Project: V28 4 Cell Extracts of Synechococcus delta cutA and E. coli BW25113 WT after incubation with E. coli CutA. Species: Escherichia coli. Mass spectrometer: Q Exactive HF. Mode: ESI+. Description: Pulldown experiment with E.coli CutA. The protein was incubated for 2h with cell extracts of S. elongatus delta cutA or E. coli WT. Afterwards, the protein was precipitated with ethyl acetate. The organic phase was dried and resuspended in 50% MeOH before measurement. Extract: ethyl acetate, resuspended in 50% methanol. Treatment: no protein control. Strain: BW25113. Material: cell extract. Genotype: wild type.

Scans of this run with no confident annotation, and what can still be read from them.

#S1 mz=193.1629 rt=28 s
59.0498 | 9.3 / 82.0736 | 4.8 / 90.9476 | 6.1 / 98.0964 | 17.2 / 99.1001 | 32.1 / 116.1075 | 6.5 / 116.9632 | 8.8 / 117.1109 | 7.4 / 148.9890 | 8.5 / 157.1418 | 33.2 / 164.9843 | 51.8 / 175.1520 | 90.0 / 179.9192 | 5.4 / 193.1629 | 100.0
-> Ion formula probably C9H22NO3+. What was isolated is the M+1 isotope of that ion.

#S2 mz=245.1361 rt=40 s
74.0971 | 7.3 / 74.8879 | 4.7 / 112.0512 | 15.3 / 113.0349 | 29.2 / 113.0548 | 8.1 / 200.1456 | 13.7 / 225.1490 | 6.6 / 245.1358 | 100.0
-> Low-mass fragments fit 112.0512 C4H6N3O+.

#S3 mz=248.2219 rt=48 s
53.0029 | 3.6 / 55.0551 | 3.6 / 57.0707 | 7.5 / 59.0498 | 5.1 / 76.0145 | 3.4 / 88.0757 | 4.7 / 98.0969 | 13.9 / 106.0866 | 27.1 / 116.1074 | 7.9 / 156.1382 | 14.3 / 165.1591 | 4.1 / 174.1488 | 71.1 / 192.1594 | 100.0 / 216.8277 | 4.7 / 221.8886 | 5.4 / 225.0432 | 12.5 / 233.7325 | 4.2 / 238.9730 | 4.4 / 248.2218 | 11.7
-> C13H30NO3+; most likely C13H29NO3 as [M+H]+. No structure assigned. Estimated probability 0.90.
Peaks: 248.2218: precursor; 192.1594: C9H22NO3+ (C4H8 lost); 174.1488: C9H20NO2+ (C4H10O lost); 116.1074: C6H14NO+ (C7H16O2 lost); 106.0866: C4H12NO2+ (C9H18O lost); 98.0969: C6H12N+ (C7H18O3 lost); 88.0757: C4H10NO+ (C9H20O2 lost); 59.0498: C3H7O+ (C10H23NO2 lost); 57.0707: C4H9+ (C9H21NO3 lost)
